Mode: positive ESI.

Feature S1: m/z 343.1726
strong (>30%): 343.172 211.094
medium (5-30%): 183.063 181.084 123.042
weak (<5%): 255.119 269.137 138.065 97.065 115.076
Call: Fragments with one fitting formula: 115.076 C6H11O2+, 97.065 C6H9O+. RT 4.1 min.

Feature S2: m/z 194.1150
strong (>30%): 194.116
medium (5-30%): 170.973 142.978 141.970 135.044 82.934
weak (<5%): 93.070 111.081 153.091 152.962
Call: Best ion formula, uncertain: C9H17NNaO2+. This spectrum alone may not be enough to confirm it. RT 4.1 min.

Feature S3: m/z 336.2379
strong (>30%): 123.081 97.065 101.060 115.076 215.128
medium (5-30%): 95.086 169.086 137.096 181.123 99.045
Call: Ion C16H34NO6+, likely [M+NH4]+ of C16H30O6; structure open. Confidence 0.77. RT 4.2 min.
Assigned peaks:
- 181.123 C11H17O2+
- 169.086 C9H13O3+
- 115.076 C6H11O2+
- 101.060 C5H9O2+
- 99.045 C5H7O2+
- 97.065 C6H9O+
- 95.086 C7H11+

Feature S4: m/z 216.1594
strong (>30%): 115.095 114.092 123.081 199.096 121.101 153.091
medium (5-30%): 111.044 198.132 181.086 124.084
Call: Best ion formula, uncertain: C11H22NO3+. Confidence 0.79. RT 4.2 min.
Assigned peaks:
- 153.091 C9H13O2+ (C2H9NO lost)
- 114.092 C6H12NO+
- 111.044 C6H7O2+

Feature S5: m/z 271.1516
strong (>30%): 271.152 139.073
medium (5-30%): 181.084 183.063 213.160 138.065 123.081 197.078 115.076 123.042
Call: Best ion formula, uncertain: C12H24NaO5+. This ion alone may not settle the call. Confidence 0.70. RT 4.3 min.
Assigned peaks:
- 271.152 C12H24NaO5+ precursor
- 197.078 C8H14NaO4+ (C4H10O lost)
- 183.063 C7H12NaO4+ (C5H12O lost)
- 181.084 C8H14NaO3+ (C4H10O2 lost)
- 139.073 C6H12NaO2+
- 123.042 C5H8NaO2+
- 115.076 C6H11O2+

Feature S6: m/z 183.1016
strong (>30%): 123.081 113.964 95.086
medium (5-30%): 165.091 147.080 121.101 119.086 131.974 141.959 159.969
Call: Ion C10H15O3+, likely [M+H]+ of C10H14O3; structure open. Confidence 0.79. RT 4.3 min.
Assigned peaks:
- 165.091 C10H13O2+ (H2O lost)
- 147.080 C10H11O+ (2 H2O lost)
- 119.086 C9H11+ (CH2O2 + H2O lost)
- 95.086 C7H11+ (C3H4O3 lost)

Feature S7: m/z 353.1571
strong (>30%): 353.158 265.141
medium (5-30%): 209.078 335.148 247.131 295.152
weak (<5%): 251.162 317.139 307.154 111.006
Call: Ion C16H26NaO7+, likely [M+Na]+ of C16H26O7; structure open. Confidence 0.80. RT 4.3 min.
Assigned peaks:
- 353.158 C16H26NaO7+ precursor
- 335.148 C16H24NaO6+ (H2O lost)
- 295.152 C14H24NaO5+ (C2H2O2 lost)
- 265.141 C13H22NaO4+ (C3H4O3 lost)
- 251.162 C13H24NaO3+
- 247.131 C13H20NaO3+
- 209.078 C9H14NaO4+
- 111.006 C3H4NaO3+

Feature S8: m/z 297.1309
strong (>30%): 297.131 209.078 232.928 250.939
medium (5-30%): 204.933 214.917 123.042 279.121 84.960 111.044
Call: Best ion formula, uncertain: C13H22NaO6+. RT 4.3 min.

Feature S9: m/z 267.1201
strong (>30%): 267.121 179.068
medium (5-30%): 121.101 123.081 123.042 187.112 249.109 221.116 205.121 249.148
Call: Best ion formula, uncertain: C12H20NaO5+. Confidence 0.84. RT 4.3 min.
Assigned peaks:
- 267.121 C12H20NaO5+ precursor
- 221.116 C11H18NaO3+ (CH2O2 lost)
- 205.121 C11H18NaO2+ (CH2O3 lost)
- 179.068 C8H12NaO3+ (C4H8O2 lost)
- 123.042 C5H8NaO2+

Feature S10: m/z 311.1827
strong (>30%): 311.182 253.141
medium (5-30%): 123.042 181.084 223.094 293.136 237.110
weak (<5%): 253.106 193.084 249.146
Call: Best ion formula, uncertain: C15H28NaO5+. Confidence 0.62. RT 4.3 min.
Assigned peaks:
- 311.182 C15H28NaO5+ precursor
- 253.141 C12H22NaO4+ (C3H6O lost)
- 253.106 C11H18NaO5+ (C4H10 lost)
- 237.110 C11H18NaO4+ (C4H10O lost)
- 223.094 C10H16NaO4+ (C5H12O lost)
- 193.084 C9H14NaO3+
- 181.084 C8H14NaO3+
- 123.042 C5H8NaO2+

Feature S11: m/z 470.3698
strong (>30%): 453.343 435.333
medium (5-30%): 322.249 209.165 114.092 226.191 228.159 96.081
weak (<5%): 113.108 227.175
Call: [M+NH4]+ of C24H44N4O4; best candidate, uncertain: O=C1CCCCCNC(=O)CCCCCNC(=O)CCCCCNC(=O)CCCCCN1. Class: Lactams. Confidence 0.63. RT 4.3 min.
Possible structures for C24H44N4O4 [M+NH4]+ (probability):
- O=C1CCCCCNC(=O)CCCCCNC(=O)CCCCCNC(=O)CCCCCN1 (0.63)
- something else (0.37)
Assigned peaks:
- 453.343 C24H45N4O4+ (NH3 lost)
- 435.333 C24H43N4O3+ (H2O + NH3 lost)
- 228.159 C12H22NO3+
- 226.191 C12H24N3O+
- 209.165 C12H21N2O+
- 114.092 C6H12NO+
- 96.081 C6H10N+

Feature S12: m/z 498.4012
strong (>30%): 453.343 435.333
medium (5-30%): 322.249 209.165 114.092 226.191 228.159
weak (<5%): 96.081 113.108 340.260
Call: Fragments with one fitting formula: 114.092 C6H12NO+. RT 4.4 min.

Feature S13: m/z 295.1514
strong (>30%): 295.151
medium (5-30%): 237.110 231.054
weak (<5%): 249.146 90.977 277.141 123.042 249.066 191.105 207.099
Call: Best ion formula, uncertain: C14H24NaO5+. Confidence 0.83. RT 4.4 min.
Assigned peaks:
- 295.151 C14H24NaO5+ precursor
- 277.141 C14H22NaO4+ (H2O lost)
- 237.110 C11H18NaO4+ (C3H6O lost)
- 207.099 C10H16NaO3+ (C4H8O2 lost)
- 191.105 C10H16NaO2+
- 123.042 C5H8NaO2+

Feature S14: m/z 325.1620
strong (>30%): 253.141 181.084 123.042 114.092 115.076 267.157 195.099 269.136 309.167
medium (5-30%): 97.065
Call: Best ion formula, uncertain: C15H26NaO6+. A better scan would help confirm this. Confidence 0.80. RT 4.4 min.
Assigned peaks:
- 269.136 C12H22NaO5+ (C3H4O lost)
- 267.157 C13H24NaO4+ (C2H2O2 lost)
- 253.141 C12H22NaO4+ (C3H4O2 lost)
- 195.099 C9H16NaO3+
- 181.084 C8H14NaO3+
- 123.042 C5H8NaO2+
- 115.076 C6H11O2+
- 97.065 C6H9O+

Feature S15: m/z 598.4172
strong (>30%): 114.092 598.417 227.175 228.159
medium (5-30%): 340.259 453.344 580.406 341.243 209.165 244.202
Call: Ion C30H56N5O7+, likely [M+H]+ of C30H55N5O7; structure open. Class: Fatty Acyls. Confidence 0.82. RT 4.6 min.
Possible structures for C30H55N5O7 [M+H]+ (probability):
- NC(=O)CCCCCNC(=O)CCCCCNC(=O)CCCCCNC(=O)CCCCCNC(=O)CCCCC(=O)O (in silico) (0.10)
- something else (0.90)
Assigned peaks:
- 598.417 C30H56N5O7+ precursor
- 453.344 C24H45N4O4+
- 341.243 C16H31N5O3+•
- 340.259 C18H34N3O3+
- 244.202 C12H26N3O2+
- 228.159 C12H22NO3+
- 227.175 C12H23N2O2+
- 209.165 C12H21N2O+
- 114.092 C6H12NO+

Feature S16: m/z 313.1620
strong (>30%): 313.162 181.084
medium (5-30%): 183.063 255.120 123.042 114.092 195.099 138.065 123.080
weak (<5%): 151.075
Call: Ion C14H26NaO6+, likely [M+Na]+ of C14H26O6; structure open. Confidence 0.82. RT 4.6 min.
Assigned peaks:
- 313.162 C14H26NaO6+ precursor
- 255.120 C11H20NaO5+ (C3H6O lost)
- 195.099 C9H16NaO3+
- 183.063 C7H12NaO4+
- 181.084 C8H14NaO3+
- 151.075 C9H11O2+
- 123.042 C5H8NaO2+

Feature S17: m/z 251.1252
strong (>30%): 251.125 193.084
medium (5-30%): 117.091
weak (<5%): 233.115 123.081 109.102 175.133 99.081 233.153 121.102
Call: Ion C12H20NaO4+, likely [M+Na]+ of C12H20O4; structure open. Confidence 0.81. RT 4.6 min.
Assigned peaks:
- 251.125 C12H20NaO4+ precursor
- 233.115 C12H18NaO3+ (H2O lost)
- 193.084 C9H14NaO3+ (C3H6O lost)
- 175.133 C9H19O3+ (C3HNaO lost)
- 117.091 C6H13O2+
- 109.102 C8H13+
- 99.081 C6H11O+

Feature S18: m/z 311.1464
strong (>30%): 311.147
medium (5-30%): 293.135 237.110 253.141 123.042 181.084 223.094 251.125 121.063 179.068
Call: Ion C14H24NaO6+, likely [M+Na]+ of C14H24O6; structure open. Confidence 0.81. RT 4.6 min.
Assigned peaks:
- 311.147 C14H24NaO6+ precursor
- 253.141 C12H22NaO4+ (C2H2O2 lost)
- 251.125 C12H20NaO4+ (C2H4O2 lost)
- 237.110 C11H18NaO4+ (C3H6O2 lost)
- 223.094 C10H16NaO4+ (C4H8O2 lost)
- 181.084 C8H14NaO3+
- 179.068 C8H12NaO3+
- 123.042 C5H8NaO2+
- 121.063 C6H10NaO+

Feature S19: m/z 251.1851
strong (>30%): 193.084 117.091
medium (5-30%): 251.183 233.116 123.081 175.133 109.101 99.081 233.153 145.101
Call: Ion C12H27O5+, likely [M+H]+ of C12H26O5; structure open. Class: Organooxygen compounds. Confidence 0.94. RT 4.6 min.
Possible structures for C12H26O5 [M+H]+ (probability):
- Tetrapropylene glycol, CC(O)COC(C)COC(C)COC(C)CO (0.16)
- 3-[3-[3-(3-hydroxypropoxy)propoxy]propoxy]propan-1-ol, OCCCOCCCOCCCOCCCO (0.07)
- CC(O)COC(C)COCC(C)OCC(C)O (0.06)
- CC(O)COCC(C)OC(C)COCC(C)O (0.04)
- something else (0.67)
Assigned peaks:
- 251.183 C12H27O5+ precursor
- 175.133 C9H19O3+ (C3H8O2 lost)
- 117.091 C6H13O2+
- 109.101 C8H13+
- 99.081 C6H11O+

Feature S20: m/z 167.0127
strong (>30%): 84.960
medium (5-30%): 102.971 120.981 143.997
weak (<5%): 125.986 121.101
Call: Reads as inorganic or metal-containing ion. Confidence 0.80. RT 4.6 min.

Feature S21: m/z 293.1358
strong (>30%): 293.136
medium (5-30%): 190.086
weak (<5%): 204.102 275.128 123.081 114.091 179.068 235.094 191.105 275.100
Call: The ion is C14H22NaO5+. RT 4.7 min.

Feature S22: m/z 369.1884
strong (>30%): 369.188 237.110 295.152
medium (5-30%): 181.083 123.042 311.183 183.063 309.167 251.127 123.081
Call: Best ion formula, uncertain: C17H30NaO7+. Confidence 0.59. RT 4.7 min.
Assigned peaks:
- 369.188 C17H30NaO7+ precursor
- 311.183 C15H28NaO5+ (C2H2O2 lost)
- 295.152 C14H24NaO5+ (C3H6O2 lost)
- 251.127 C12H20NaO4+
- 237.110 C11H18NaO4+
- 183.063 C7H12NaO4+
- 181.083 C8H14NaO3+
- 123.042 C5H8NaO2+

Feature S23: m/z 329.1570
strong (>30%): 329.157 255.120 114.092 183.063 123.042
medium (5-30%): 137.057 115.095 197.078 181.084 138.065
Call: Best ion formula, uncertain: C14H26NaO7+. This ion alone may not settle the call. Confidence 0.79. RT 4.7 min.
Assigned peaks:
- 329.157 C14H26NaO7+ precursor
- 255.120 C11H20NaO5+ (C3H6O2 lost)
- 197.078 C8H14NaO4+
- 183.063 C7H12NaO4+
- 181.084 C8H14NaO3+
- 137.057 C6H10NaO2+
- 123.042 C5H8NaO2+

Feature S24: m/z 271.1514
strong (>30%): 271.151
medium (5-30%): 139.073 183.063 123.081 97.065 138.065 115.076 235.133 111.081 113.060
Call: Fragments with one fitting formula: 115.076 C6H11O2+. Formula candidates: C12H24NaO5+ (score 0.42, explains 90%). RT 4.8 min.

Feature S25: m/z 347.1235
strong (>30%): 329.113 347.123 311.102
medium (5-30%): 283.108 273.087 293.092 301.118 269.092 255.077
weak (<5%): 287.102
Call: Ion C17H19N2O6+, likely [M+H]+ of C17H18N2O6; structure open. Confidence 0.89. RT 4.8 min.
Possible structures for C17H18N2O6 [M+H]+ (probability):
- O=Cc1cc(CCC(=O)O)c(Cc2[nH]c(C=O)cc2CCC(=O)O)[nH]1 (0.21)
- something else (0.79)
Assigned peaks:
- 347.123 C17H19N2O6+ precursor
- 329.113 C17H17N2O5+ (H2O lost)
- 293.092 C17H13N2O3+ (3 H2O lost)
- 283.108 C16H15N2O3+ (CH2O2 + H2O lost)
- 273.087 C14H13N2O4+ (C3H6O2 lost)
- 269.092 C15H13N2O3+ (C2H6O3 lost)
- 255.077 C14H11N2O3+ (C3H8O3 lost)

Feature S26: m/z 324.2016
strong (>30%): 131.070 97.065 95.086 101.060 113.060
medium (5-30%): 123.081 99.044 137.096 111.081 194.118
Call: Ion C14H30NO7+, likely [M+NH4]+ of C14H26O7; structure open. Confidence 0.89. RT 4.8 min.
Assigned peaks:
- 194.118 C11H16NO2+
- 131.070 C6H11O3+
- 113.060 C6H9O2+
- 111.081 C7H11O+
- 101.060 C5H9O2+
- 99.044 C5H7O2+
- 97.065 C6H9O+
- 95.086 C7H11+

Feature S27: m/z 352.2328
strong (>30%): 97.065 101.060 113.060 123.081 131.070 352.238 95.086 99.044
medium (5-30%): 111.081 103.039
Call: Ion C16H34NO7+, likely [M+NH4]+ of C16H30O7; structure open. Confidence 0.83. RT 4.8 min.
Assigned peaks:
- 352.238 C16H34NO7+ precursor
- 131.070 C6H11O3+
- 113.060 C6H9O2+
- 111.081 C7H11O+
- 103.039 C4H7O3+
- 101.060 C5H9O2+
- 99.044 C5H7O2+
- 97.065 C6H9O+
- 95.086 C7H11+

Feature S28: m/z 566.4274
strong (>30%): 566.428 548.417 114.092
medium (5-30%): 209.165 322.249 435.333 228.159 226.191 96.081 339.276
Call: [M+H]+ of C30H55N5O5; best candidate, uncertain: O=C1CCCCCNC(=O)CCCCCNC(=O)CCCCCNC(=O)CCCCCNC(=O)CCCCCN1. Confidence 0.58. RT 4.9 min.
Possible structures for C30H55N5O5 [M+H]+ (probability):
- O=C1CCCCCNC(=O)CCCCCNC(=O)CCCCCNC(=O)CCCCCNC(=O)CCCCCN1 (0.58)
- something else (0.42)
Assigned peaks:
- 566.428 C30H56N5O5+ precursor
- 548.417 C30H54N5O4+ (H2O lost)
- 435.333 C24H43N4O3+
- 339.276 C18H35N4O2+
- 322.249 C18H32N3O2+
- 228.159 C12H22NO3+
- 226.191 C12H24N3O+
- 209.165 C12H21N2O+
- 114.092 C6H12NO+
- 96.081 C6H10N+

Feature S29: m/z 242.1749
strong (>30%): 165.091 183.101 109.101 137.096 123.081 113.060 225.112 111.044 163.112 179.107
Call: Ion C13H24NO3+, likely [M+NH4]+ of C13H20O3; structure open. Confidence 0.83. RT 4.9 min.
Assigned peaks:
- 183.101 C10H15O3+ (C3H9N lost)
- 179.107 C11H15O2+ (C2H9NO lost)
- 165.091 C10H13O2+ (C3H11NO lost)
- 163.112 C11H15O+ (C2H9NO2 lost)
- 113.060 C6H9O2+
- 111.044 C6H7O2+
- 109.101 C8H13+

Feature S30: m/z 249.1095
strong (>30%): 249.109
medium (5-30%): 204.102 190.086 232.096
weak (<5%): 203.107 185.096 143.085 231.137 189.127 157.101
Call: The ion is C12H18NaO4+. This ion alone may not settle the call. RT 4.9 min.

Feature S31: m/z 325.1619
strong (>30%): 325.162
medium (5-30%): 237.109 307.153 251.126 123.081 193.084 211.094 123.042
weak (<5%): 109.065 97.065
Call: Best ion formula, uncertain: C15H26NaO6+. Confidence 0.83. RT 5.0 min.
Assigned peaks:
- 325.162 C15H26NaO6+ precursor
- 307.153 C15H24NaO5+ (H2O lost)
- 251.126 C12H20NaO4+ (C3H6O2 lost)
- 237.109 C11H18NaO4+ (C4H8O2 lost)
- 211.094 C9H16NaO4+
- 193.084 C9H14NaO3+
- 123.042 C5H8NaO2+
- 109.065 C7H9O+
- 97.065 C6H9O+

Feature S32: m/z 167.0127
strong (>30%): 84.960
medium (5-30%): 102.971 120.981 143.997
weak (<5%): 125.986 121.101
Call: Reads as inorganic or metal-containing ion. Confidence 0.80. RT 5.0 min.

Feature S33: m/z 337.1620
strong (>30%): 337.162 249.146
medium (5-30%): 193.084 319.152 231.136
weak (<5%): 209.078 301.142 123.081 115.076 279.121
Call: Ion C16H26NaO6+, likely [M+Na]+ of C16H26O6; structure open. Confidence 0.86. RT 5.1 min.
Assigned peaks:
- 337.162 C16H26NaO6+ precursor
- 319.152 C16H24NaO5+ (H2O lost)
- 279.121 C13H20NaO5+ (C3H6O lost)
- 249.146 C13H22NaO3+ (C3H4O3 lost)
- 231.136 C13H20NaO2+
- 193.084 C9H14NaO3+
- 115.076 C6H11O2+

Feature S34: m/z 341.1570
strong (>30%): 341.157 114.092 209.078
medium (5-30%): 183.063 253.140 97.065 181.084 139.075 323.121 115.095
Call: Best ion formula, uncertain: C15H26NaO7+. A better scan would help confirm this. Confidence 0.78. RT 5.1 min.
Assigned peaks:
- 341.157 C15H26NaO7+ precursor
- 209.078 C9H14NaO4+
- 183.063 C7H12NaO4+
- 181.084 C8H14NaO3+
- 139.075 C8H11O2+
- 97.065 C6H9O+

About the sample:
Source given for the study: environmental samples
MS platform: Q Exactive
Run details: method: positive mode
Title: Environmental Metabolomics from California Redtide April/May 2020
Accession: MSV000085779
